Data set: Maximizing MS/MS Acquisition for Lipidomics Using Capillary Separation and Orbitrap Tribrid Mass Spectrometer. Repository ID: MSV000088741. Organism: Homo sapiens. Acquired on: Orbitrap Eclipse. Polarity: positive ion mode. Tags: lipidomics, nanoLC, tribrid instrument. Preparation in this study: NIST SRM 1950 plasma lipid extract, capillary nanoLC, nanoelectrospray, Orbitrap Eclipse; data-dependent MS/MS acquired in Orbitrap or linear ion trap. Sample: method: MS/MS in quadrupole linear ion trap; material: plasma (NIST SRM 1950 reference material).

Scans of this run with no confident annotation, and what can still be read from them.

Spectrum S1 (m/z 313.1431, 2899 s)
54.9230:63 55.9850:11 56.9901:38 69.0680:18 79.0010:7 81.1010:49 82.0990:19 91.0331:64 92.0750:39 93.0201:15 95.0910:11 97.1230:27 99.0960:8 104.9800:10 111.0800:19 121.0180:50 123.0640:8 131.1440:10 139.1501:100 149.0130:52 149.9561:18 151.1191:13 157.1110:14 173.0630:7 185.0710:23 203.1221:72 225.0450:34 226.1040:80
No formula scored well. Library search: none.

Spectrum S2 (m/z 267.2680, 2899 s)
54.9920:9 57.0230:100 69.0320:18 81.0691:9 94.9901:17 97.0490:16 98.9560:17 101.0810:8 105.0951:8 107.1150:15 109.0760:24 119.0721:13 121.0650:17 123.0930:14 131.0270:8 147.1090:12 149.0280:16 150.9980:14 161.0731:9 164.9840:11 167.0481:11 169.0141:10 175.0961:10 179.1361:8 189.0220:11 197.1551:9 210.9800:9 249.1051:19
No formula scored well. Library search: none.

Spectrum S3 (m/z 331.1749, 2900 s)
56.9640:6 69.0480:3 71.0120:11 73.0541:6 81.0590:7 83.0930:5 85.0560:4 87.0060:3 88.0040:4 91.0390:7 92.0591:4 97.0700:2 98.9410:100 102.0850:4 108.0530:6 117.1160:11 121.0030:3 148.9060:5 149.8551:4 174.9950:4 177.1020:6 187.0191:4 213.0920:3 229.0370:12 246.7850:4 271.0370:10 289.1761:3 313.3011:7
No formula scored well. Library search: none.
